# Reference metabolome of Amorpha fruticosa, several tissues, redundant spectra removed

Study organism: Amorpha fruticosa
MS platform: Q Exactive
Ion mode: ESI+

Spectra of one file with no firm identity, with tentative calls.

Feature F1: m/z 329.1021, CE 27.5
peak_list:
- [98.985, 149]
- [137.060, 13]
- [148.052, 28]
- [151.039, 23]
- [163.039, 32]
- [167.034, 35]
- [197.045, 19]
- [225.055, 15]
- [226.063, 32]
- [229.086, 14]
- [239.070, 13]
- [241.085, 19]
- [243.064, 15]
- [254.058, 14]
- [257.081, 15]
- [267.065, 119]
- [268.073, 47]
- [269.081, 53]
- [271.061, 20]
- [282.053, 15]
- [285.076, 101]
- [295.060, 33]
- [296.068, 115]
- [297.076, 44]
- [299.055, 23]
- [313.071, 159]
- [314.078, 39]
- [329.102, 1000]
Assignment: [M+H]+ of C18H16O6; a weak lead is 3-(3-hydroxy-4-methoxyphenyl)-6,7-dimethoxychromen-4-one, COc1ccc(-c2coc3cc(OC)c(OC)cc3c2=O)cc1O or something close to it. Likely class: Isoflavonoids. Estimated probability 0.51.
Ranked candidates for C18H16O6 [M+H]+: 3-(3-hydroxy-4-methoxyphenyl)-6,7-dimethoxychromen-4-one, COc1ccc(-c2coc3cc(OC)c(OC)cc3c2=O)cc1O, p=0.09; 3-(4-hydroxy-3-methoxyphenyl)-6,7-dimethoxychromen-4-one, COc1cc(-c2coc3cc(OC)c(OC)cc3c2=O)ccc1O, p=0.04; none of these, p=0.87

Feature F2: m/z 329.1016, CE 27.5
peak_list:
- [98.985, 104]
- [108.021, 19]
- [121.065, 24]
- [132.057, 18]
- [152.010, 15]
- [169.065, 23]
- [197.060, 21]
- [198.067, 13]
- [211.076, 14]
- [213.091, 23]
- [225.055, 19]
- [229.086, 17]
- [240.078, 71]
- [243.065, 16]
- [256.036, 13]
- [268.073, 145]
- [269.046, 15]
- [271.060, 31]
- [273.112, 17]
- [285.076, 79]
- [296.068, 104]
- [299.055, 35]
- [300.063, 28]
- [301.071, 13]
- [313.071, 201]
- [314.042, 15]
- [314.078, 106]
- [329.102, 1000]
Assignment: Best ion formula, uncertain: C18H17O6+. Estimated probability 0.86.

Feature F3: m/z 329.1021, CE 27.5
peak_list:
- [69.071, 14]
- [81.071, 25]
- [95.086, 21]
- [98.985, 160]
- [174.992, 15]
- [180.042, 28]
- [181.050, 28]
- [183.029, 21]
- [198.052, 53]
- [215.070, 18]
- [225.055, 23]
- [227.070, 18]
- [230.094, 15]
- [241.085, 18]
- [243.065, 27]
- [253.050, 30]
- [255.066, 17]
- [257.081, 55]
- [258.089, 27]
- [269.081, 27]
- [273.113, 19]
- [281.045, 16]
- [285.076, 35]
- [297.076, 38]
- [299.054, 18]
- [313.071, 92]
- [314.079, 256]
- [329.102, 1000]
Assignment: [M+H]+ of C18H16O6; a weak lead is 3-(3-hydroxy-4-methoxyphenyl)-6,7-dimethoxychromen-4-one, COc1ccc(-c2coc3cc(OC)c(OC)cc3c2=O)cc1O or something close to it. Likely class: Isoflavonoids. Estimated probability 0.51.
Ranked candidates for C18H16O6 [M+H]+: 3-(3-hydroxy-4-methoxyphenyl)-6,7-dimethoxychromen-4-one, COc1ccc(-c2coc3cc(OC)c(OC)cc3c2=O)cc1O, p=0.09; 3-(4-hydroxy-3-methoxyphenyl)-6,7-dimethoxychromen-4-one, COc1cc(-c2coc3cc(OC)c(OC)cc3c2=O)ccc1O, p=0.04; none of these, p=0.87

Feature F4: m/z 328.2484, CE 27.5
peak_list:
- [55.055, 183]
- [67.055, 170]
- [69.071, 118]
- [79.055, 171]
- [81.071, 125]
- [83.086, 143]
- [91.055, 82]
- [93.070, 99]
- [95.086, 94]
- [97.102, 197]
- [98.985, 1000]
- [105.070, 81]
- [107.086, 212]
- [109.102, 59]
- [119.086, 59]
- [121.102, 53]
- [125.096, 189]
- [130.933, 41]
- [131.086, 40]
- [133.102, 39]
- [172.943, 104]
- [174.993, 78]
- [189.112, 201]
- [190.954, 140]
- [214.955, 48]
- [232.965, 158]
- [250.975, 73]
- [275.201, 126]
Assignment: Ion formula C18H34NO4+; adduct and structure open. Estimated probability 0.93.

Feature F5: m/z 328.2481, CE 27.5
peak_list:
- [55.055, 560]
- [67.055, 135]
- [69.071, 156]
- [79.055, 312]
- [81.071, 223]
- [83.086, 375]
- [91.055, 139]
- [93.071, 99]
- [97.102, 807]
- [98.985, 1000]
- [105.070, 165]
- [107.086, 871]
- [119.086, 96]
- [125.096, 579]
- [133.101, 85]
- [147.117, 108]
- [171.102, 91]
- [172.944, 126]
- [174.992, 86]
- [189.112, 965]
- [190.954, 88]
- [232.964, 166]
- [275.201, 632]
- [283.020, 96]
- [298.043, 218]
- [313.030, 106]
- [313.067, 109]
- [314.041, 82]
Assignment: Ion formula C18H34NO4+; adduct and structure open. Estimated probability 0.93.

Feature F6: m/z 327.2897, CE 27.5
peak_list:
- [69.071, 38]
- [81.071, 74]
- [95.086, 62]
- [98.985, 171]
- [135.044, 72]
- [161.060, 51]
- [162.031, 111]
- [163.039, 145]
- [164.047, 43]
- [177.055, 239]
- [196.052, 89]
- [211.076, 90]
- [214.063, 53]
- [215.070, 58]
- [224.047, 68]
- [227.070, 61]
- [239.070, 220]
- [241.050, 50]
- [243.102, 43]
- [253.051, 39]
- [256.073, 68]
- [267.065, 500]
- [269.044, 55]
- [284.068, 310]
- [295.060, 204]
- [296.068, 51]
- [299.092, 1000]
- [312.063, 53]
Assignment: Best ion formula, uncertain: C20H39O3+. This spectrum alone may not be enough to confirm it. Much of the strong signal is not assigned to this ion.

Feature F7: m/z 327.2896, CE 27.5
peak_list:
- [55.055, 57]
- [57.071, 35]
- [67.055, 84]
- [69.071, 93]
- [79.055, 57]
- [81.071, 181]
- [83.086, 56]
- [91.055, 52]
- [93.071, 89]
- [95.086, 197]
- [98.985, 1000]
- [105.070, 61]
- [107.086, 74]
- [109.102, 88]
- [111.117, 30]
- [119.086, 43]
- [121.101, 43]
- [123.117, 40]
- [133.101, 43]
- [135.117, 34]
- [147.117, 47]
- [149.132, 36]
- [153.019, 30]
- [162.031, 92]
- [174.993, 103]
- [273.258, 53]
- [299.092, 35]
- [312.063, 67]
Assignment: Ion C20H39O3+, likely [M+H]+ of C20H38O3; structure open. Much of the strong signal is not assigned to this ion.

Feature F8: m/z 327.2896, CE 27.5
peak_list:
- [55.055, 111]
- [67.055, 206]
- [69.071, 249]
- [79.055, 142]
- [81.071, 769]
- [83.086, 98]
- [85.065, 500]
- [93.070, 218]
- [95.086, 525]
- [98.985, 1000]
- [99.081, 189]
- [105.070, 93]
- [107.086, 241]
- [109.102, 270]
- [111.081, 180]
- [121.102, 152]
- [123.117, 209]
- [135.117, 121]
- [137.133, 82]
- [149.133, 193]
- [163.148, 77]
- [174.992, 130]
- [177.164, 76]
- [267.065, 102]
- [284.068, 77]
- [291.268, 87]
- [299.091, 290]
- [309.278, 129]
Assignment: Ion C20H39O3+, likely [M+H]+ of C20H38O3; structure open. Estimated probability 0.86.

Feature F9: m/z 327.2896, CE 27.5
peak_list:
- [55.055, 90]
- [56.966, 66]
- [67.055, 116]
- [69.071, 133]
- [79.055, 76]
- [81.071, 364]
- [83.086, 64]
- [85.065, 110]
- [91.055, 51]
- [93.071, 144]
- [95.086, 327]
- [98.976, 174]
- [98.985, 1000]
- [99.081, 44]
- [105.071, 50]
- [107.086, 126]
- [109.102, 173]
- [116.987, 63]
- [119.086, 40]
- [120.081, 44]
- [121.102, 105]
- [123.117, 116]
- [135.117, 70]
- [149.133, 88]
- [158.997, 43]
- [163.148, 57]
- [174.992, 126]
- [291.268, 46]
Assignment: Ion C20H39O3+, likely [M+H]+ of C20H38O3; structure open. Estimated probability 0.87.

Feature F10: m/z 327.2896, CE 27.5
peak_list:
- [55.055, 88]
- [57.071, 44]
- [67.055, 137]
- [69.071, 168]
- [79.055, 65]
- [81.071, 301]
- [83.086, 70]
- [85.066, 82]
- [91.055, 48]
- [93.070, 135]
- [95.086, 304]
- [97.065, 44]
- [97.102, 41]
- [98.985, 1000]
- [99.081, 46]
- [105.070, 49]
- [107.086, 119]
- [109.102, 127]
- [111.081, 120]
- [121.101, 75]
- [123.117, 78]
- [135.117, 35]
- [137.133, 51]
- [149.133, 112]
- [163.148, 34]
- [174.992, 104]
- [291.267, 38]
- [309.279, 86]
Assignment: Ion C20H39O3+, likely [M+H]+ of C20H38O3; structure open. Estimated probability 0.88.

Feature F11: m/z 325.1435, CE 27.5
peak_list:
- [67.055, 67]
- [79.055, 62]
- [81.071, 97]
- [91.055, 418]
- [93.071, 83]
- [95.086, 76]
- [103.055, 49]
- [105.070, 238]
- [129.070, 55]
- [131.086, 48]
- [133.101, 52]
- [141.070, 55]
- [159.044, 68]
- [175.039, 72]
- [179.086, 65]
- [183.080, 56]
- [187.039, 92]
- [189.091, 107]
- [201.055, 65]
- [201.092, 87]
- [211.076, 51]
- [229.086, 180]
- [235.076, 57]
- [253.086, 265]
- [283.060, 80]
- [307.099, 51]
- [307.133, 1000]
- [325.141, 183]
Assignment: Ion C20H21O4+, likely [M+H]+ of C20H20O4; structure open. Likely class: Stilbenes. Estimated probability 0.81.

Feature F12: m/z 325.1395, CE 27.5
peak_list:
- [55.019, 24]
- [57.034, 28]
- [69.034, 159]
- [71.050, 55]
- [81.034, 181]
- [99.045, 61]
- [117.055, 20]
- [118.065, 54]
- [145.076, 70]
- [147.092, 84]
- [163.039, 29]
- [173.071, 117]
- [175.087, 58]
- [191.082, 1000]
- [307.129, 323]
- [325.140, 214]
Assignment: [M+H]+ of C15H20N2O6, probably Quinoxalinedione + 2Methyl +, Cc1cc2[nH]c(=O)c(=O)n(CC(O)C(O)C(O)CO)c2cc1C. Likely class: Diazanaphthalenes. Estimated probability 0.83.
Ranked candidates for C15H20N2O6 [M+H]+: Quinoxalinedione + 2Methyl +, Cc1cc2[nH]c(=O)c(=O)n(CC(O)C(O)C(O)CO)c2cc1C, p=0.83; none of these, p=0.17

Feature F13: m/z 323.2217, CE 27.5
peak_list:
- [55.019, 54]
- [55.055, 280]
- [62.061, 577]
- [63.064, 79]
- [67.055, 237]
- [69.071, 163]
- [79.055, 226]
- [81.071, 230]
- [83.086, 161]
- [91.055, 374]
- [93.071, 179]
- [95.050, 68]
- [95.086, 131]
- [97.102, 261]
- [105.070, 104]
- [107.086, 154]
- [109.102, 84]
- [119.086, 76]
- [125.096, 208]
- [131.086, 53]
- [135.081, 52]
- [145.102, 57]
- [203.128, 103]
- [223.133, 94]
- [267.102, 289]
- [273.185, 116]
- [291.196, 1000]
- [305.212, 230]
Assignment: A weak lead: FA 18:4;O2 methyl ester, C19H30O4, [M+H]+. Estimated probability 0.67.

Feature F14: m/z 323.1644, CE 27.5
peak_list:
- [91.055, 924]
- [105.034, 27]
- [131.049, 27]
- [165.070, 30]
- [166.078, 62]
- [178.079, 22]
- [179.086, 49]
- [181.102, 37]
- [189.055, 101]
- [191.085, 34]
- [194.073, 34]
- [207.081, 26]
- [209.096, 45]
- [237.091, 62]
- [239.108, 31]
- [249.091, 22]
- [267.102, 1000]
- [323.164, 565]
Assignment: [M+H-H2O]+ of C21H24O4; probably COc1cc(CCc2ccccc2)c(C(=O)O)c(O)c1CC=C(C)C or a near isomer. Estimated probability 0.72.
Ranked candidates for C21H24O4 [M+H-H2O]+: COc1cc(CCc2ccccc2)c(C(=O)O)c(O)c1CC=C(C)C, p=0.23; COc1c(CC=C(C)C)c(O)cc(CCc2ccccc2)c1C(=O)O, p=0.04; none of these, p=0.73

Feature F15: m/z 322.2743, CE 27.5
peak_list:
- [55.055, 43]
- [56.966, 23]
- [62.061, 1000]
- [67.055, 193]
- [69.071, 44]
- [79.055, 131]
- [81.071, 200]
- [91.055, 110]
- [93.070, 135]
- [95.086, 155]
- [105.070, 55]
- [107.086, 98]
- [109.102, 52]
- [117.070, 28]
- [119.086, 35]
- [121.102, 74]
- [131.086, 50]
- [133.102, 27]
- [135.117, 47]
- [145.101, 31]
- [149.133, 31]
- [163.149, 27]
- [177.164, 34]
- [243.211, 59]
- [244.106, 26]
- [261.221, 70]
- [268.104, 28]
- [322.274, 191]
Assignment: A weak lead: NAE 18:3, C20H35NO2, [M+H]+. Estimated probability 0.97.

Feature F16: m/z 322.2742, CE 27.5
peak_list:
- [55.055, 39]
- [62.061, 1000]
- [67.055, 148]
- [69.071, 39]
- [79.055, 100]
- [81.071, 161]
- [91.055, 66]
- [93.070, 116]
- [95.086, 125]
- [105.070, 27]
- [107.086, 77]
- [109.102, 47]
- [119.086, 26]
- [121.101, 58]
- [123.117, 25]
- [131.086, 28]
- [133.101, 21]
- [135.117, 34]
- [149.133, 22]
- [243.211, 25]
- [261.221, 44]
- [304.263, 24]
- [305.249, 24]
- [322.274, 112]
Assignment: A weak lead: NAE 18:3, C20H35NO2, [M+H]+. Estimated probability 0.98.

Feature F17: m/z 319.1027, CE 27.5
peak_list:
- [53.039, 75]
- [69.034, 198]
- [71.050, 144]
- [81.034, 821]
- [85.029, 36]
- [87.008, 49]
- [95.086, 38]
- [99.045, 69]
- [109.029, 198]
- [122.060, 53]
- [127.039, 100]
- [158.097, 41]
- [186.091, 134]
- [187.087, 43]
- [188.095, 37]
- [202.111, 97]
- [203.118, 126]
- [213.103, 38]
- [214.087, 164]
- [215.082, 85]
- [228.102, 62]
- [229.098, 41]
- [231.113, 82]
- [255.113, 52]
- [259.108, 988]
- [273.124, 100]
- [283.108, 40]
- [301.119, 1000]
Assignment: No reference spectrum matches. No formula scored well. Low-mass fragments fit 127.039 C6H7O3+, 122.060 C7H8NO+, 109.029 C6H5O2+.

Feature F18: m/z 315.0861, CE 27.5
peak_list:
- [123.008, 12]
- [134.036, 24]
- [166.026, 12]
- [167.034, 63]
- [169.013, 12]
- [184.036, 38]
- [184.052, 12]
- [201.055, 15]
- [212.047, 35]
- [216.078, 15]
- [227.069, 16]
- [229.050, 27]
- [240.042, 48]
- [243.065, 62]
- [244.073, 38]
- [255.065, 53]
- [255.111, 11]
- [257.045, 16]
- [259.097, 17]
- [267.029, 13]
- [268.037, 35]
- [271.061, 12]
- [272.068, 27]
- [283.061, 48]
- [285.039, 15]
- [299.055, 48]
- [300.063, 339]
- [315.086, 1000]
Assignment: [M+H]+ of C17H14O6; a weak lead is 3'-Hydroxy-8-O-methylretusin, COc1ccc(-c2coc3c(OC)c(O)ccc3c2=O)cc1O or something close to it. Likely class: Isoflavonoids. Estimated probability 0.52.

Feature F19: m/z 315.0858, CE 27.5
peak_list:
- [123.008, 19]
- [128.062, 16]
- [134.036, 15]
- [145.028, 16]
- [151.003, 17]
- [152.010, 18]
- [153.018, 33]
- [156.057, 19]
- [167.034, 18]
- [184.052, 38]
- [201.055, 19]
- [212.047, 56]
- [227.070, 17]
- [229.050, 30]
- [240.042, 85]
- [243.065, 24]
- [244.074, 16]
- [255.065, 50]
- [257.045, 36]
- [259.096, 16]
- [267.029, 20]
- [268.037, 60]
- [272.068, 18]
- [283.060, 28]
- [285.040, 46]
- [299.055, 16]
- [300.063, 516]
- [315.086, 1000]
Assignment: [M+H]+ of C17H14O6; a weak lead is 3'-Hydroxy-8-O-methylretusin, COc1ccc(-c2coc3c(OC)c(O)ccc3c2=O)cc1O or something close to it. Likely class: Isoflavonoids. Estimated probability 0.52.
